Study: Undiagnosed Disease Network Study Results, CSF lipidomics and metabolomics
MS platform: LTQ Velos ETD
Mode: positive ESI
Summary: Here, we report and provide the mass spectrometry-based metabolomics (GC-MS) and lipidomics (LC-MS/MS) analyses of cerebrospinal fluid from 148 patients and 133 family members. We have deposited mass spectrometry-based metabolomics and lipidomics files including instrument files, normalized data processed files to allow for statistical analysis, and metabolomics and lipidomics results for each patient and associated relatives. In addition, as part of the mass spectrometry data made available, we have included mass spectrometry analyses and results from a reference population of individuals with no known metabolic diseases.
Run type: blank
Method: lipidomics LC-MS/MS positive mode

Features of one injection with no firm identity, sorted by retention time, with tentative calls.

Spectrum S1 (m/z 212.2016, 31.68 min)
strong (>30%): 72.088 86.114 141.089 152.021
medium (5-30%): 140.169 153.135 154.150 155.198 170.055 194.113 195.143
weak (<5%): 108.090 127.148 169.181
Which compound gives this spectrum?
Best ion formula, uncertain: C13H26NO+. This scan alone may not settle the call.

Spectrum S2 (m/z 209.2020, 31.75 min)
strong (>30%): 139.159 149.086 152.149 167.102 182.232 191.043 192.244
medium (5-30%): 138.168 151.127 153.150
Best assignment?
Best ion formula, uncertain: C13H25N2+. This scan alone may not settle the call.

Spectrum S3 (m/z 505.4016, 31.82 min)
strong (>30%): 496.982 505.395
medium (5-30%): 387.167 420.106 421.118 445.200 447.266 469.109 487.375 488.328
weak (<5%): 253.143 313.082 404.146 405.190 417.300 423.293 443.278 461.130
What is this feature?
Best ion formula, uncertain: C30H53N2O4+. This scan alone may not settle the call. Much of the strong signal is not assigned to this ion.

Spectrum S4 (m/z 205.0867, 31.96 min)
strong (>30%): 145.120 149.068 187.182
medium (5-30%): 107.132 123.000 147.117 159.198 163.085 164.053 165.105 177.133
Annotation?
Best ion formula, uncertain: C12H13O3+. This scan alone may not settle the call. Much of the strong signal is not assigned to this ion.

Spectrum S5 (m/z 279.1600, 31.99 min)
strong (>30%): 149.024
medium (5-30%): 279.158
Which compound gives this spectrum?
Best ion formula, uncertain: C16H23O4+. Class: Benzene and substituted derivatives. Estimated probability 0.78.
Ranked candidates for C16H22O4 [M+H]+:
0.15 Dibutyl phthalate, CCCCOC(=O)c1ccccc1C(=O)OCCCC
0.05 Diisobutyl phthalate, CC(C)COC(=O)c1ccccc1C(=O)OCC(C)C
0.04 Octyl hydrogen phthalate, CCCCCCCCOC(=O)c1ccccc1C(=O)O
0.76 not listed
Peaks:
149.024 = C8H5O3+
279.158 = C16H23O4+ precursor

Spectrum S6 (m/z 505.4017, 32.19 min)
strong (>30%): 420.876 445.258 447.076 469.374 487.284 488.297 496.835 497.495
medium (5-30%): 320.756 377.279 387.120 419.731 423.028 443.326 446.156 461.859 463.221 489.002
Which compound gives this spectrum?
Best ion formula, uncertain: C30H53N2O4+. This scan alone may not settle the call.

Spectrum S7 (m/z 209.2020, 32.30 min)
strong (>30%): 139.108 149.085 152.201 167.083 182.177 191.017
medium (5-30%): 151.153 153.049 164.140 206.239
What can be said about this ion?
Best ion formula, uncertain: C13H25N2+. This scan alone may not settle the call.

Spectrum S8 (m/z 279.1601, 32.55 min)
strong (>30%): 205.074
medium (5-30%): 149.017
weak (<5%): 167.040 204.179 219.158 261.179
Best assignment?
Best ion formula, uncertain: C16H23O4+. This scan alone may not settle the call. Much of the strong signal is not assigned to this ion.

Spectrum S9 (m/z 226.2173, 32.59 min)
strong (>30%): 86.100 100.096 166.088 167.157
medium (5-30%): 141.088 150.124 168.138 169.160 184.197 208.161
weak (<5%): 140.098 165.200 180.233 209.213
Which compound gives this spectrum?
Best ion formula, uncertain: C14H28NO+. This scan alone may not settle the call.

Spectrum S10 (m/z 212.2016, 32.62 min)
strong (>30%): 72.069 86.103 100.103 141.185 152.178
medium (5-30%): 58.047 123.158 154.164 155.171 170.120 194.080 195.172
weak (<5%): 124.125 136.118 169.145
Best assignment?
Best ion formula, uncertain: C13H26NO+. This scan alone may not settle the call. Much of the strong signal is not assigned to this ion.

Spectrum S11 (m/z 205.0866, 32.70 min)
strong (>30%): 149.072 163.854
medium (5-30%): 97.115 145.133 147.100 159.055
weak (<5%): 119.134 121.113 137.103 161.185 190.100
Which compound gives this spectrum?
Best ion formula, uncertain: C12H13O3+. This scan alone may not settle the call. Much of the strong signal is not assigned to this ion.

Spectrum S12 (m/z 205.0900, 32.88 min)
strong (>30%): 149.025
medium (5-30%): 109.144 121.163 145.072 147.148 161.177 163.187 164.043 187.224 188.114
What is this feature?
No confident match or formula.

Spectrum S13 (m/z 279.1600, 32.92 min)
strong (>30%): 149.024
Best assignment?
Ion C16H23O4+, likely [M+H]+ of C16H22O4; structure open. Estimated probability 0.79.
Ranked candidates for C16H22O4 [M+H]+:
0.26 Dibutyl phthalate, CCCCOC(=O)c1ccccc1C(=O)OCCCC
0.04 Diisobutyl phthalate, CC(C)COC(=O)c1ccccc1C(=O)OCC(C)C
0.04 Octyl hydrogen phthalate, CCCCCCCCOC(=O)c1ccccc1C(=O)O
0.66 not listed
Peaks:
149.024 = C8H5O3+

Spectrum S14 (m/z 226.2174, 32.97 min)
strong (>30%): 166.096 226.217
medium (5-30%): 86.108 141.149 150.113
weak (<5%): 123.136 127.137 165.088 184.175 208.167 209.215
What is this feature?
Best ion formula, uncertain: C14H28NO+. This scan alone may not settle the call.

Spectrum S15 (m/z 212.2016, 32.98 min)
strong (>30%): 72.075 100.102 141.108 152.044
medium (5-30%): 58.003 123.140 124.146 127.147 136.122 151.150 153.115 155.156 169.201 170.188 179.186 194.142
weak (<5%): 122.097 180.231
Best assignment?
Best ion formula, uncertain: C13H26NO+. This scan alone may not settle the call.

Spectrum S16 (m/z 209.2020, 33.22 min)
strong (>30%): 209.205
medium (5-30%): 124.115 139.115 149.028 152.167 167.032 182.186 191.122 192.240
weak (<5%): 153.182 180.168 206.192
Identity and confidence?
Reads as siloxane background ion. This scan alone may not settle the call. Estimated probability 0.93.

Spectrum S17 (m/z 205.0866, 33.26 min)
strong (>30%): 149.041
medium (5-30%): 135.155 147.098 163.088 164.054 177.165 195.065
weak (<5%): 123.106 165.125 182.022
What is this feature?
Ion formula C12H13O3+; adduct and structure open. This scan alone may not settle the call. Much of the strong signal is not assigned to this ion.

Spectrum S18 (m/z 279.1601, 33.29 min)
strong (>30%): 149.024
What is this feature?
Ion C16H23O4+, likely [M+H]+ of C16H22O4; structure open. Class: Benzene and substituted derivatives. Estimated probability 0.75.
Ranked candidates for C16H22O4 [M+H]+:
0.15 Dibutyl phthalate, CCCCOC(=O)c1ccccc1C(=O)OCCCC
0.05 Diisobutyl phthalate, CC(C)COC(=O)c1ccccc1C(=O)OCC(C)C
0.05 Octyl hydrogen phthalate, CCCCCCCCOC(=O)c1ccccc1C(=O)O
0.75 not listed
Peaks:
149.024 = C8H5O3+

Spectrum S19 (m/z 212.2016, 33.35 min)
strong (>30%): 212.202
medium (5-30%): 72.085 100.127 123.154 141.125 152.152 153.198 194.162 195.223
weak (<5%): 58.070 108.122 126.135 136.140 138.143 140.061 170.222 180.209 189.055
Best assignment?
Best ion formula, uncertain: C13H26NO+. This scan alone may not settle the call.

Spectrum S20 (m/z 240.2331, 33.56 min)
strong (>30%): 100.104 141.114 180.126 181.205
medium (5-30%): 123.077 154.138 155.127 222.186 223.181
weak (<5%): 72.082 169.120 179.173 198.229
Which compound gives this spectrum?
Best ion formula, uncertain: C15H30NO+. This scan alone may not settle the call.

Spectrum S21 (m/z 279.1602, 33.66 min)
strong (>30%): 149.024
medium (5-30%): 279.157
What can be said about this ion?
Ion C16H23O4+, likely [M+H]+ of C16H22O4; structure open. Estimated probability 0.82.
Ranked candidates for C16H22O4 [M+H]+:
0.29 Dibutyl phthalate, CCCCOC(=O)c1ccccc1C(=O)OCCCC
0.05 Diisobutyl phthalate, CC(C)COC(=O)c1ccccc1C(=O)OCC(C)C
0.04 Octyl hydrogen phthalate, CCCCCCCCOC(=O)c1ccccc1C(=O)O
0.62 not listed
Peaks:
149.024 = C8H5O3+
279.157 = C16H23O4+ precursor

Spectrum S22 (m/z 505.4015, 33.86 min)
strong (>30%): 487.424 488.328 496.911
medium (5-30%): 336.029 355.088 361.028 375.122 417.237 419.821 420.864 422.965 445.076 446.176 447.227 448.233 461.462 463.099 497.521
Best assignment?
Best ion formula, uncertain: C30H53N2O4+. This scan alone may not settle the call.

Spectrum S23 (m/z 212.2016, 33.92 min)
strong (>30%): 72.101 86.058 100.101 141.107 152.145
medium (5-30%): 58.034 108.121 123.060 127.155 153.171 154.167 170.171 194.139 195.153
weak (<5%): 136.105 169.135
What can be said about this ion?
Best ion formula, uncertain: C13H26NO+. This scan alone may not settle the call. Much of the strong signal is not assigned to this ion.

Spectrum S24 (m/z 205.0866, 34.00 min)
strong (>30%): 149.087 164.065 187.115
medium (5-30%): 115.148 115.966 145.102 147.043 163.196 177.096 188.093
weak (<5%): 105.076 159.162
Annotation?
Best ion formula, uncertain: C12H13O3+. This scan alone may not settle the call.

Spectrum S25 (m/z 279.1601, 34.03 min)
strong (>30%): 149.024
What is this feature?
Ion C16H23O4+, likely [M+H]+ of C16H22O4; structure open. Estimated probability 0.82.
Ranked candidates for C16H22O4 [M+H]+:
0.16 Diisobutyl phthalate, CC(C)COC(=O)c1ccccc1C(=O)OCC(C)C
0.06 Dibutyl phthalate, CCCCOC(=O)c1ccccc1C(=O)OCCCC
0.04 Octyl hydrogen phthalate, CCCCCCCCOC(=O)c1ccccc1C(=O)O
0.74 not listed
Peaks:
149.024 = C8H5O3+
